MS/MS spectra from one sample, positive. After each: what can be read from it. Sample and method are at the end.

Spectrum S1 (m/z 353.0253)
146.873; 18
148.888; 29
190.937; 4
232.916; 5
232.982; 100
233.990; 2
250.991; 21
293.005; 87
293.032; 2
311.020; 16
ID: Candidate ion formulas, none certain: C10H11N4NaO7P+ (68% of fragment height). Losses from the precursor: C2H4O2 to 293.005. RT = 18.3 min

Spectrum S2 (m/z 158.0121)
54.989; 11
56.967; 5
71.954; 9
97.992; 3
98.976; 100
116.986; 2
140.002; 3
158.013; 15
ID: Reads as inorganic or metal-containing ion. Confidence 0.80. RT = 18.6 min

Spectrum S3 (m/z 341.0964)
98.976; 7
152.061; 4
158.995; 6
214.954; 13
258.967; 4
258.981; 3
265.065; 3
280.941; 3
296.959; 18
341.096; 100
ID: No annotation. RT = 18.8 min

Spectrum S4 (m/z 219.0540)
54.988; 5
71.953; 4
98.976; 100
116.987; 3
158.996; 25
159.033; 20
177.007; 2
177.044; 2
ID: Reads as metal adduct ion. Confidence 0.60. RT = 18.1 min

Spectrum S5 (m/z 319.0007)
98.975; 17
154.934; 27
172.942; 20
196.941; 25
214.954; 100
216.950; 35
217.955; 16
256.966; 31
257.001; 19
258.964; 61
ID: Reads as inorganic or metal-containing ion. Confidence 0.80. RT = 18.2 min

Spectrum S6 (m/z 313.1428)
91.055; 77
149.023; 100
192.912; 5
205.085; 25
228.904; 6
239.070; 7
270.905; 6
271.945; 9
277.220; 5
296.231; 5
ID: Ion formula probably C19H21O4+. The call may need more than this one scan. Confidence 0.66. RT = 18.4 min.
Structure candidates for C19H20O4 [M+H]+, most likely first: Benzyl butyl phthalate, CCCCOC(=O)c1ccccc1C(=O)OCc1ccccc1: 55%; other: 45%
Fragment ions: 239.070 C15H11O3+ (C4H10O lost); 149.023 C8H5O3+; 91.055 C7H7+

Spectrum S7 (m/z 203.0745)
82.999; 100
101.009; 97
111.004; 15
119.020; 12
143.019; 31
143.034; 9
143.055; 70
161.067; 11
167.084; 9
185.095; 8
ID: Losses from the precursor: C2H4O2 to 143.055. RT = 18.3 min

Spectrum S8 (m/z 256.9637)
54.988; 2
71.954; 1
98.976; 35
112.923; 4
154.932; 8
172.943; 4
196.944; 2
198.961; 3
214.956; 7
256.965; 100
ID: Reads as inorganic or metal-containing ion. Confidence 0.80. RT = 18.3 min

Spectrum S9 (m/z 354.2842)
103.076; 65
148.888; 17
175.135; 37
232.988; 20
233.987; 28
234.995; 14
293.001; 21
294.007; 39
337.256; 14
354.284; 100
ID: Ion formula probably C17H40NO6+. RT = 18.6 min

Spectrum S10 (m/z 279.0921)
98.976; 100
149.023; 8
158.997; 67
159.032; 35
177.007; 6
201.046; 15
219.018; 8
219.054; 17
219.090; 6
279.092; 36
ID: Reads as metal adduct ion. Confidence 0.56. RT = 18.4 min

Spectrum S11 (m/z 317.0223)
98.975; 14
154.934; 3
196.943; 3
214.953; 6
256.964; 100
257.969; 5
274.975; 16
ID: Reads as inorganic or metal-containing ion. Confidence 0.80. RT = 18.3 min

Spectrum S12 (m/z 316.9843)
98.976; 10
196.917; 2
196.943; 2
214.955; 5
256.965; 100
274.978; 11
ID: Reads as inorganic or metal-containing ion. Confidence 0.80. RT = 18.5 min

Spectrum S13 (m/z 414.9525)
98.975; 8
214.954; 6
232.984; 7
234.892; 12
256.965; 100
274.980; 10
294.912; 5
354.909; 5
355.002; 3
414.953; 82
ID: Reads as inorganic or metal-containing ion. Confidence 0.80. RT = 18.7 min

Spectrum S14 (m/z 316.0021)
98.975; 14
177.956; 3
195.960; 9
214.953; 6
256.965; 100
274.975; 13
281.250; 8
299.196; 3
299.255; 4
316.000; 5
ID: Reads as inorganic or metal-containing ion. Confidence 0.80. RT = 18.2 min

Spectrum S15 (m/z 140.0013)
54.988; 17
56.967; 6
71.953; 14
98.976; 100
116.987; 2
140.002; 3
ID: Reads as inorganic or metal-containing ion. Confidence 0.80. RT = 18.5 min

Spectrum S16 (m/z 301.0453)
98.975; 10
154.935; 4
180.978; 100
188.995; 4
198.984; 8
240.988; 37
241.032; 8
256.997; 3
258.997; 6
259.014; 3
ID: Reads as inorganic or metal-containing ion. Confidence 0.80. RT = 18.3 min

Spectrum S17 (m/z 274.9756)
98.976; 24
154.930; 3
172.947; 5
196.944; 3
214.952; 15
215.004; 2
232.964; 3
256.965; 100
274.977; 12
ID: Reads as inorganic or metal-containing ion. Confidence 0.80. RT = 18.3 min

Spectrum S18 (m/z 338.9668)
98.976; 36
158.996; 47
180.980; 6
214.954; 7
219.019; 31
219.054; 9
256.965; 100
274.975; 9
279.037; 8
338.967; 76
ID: Reads as inorganic or metal-containing ion. Confidence 0.80. RT = 18.5 min

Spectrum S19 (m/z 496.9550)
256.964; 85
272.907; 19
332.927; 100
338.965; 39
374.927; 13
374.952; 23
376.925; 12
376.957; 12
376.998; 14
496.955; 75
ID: Reads as inorganic or metal-containing ion. This scan alone may not settle the call. Confidence 0.77. RT = 18.4 min

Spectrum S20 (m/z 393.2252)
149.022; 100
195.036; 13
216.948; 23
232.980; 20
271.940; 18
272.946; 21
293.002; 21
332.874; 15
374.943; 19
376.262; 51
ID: Ion C22H33O6+, likely [M+H]+ of C22H32O6; structure open. RT = 19.1 min

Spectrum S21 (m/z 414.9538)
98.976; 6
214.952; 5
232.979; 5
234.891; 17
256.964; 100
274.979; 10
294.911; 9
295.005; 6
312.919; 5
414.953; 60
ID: Reads as inorganic or metal-containing ion. Confidence 0.80. RT = 18.2 min

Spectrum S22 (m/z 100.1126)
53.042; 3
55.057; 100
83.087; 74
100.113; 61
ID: The ion is C6H14N+. RT = 18.3 min

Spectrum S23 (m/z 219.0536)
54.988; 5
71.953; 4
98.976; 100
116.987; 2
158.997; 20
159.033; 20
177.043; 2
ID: Reads as metal adduct ion. Confidence 0.60. RT = 18.5 min

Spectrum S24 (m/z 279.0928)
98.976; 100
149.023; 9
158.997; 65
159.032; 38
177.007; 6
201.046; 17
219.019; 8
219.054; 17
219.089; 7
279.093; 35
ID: The ion is C18H16OP+. Much of the strong signal is not assigned to this ion. RT = 18.1 min

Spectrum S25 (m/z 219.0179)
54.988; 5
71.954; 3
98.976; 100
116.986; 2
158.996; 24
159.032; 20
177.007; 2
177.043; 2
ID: Reads as metal adduct ion. Confidence 0.66. RT = 18.2 min

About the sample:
Organism or sample type: Homo sapiens
Treatment: electroconvulsive therapy
Clinical group: treatment-resistant depression
Material: blood plasma
Method: QTOF positive mode
Time: about 3 weeks, before tenth ECT
Project: Metabolomics Workbench ST000775 - GNPS - Michigan Biomarkers for Refractory Depression (Bluebird) metabolomics pilot study
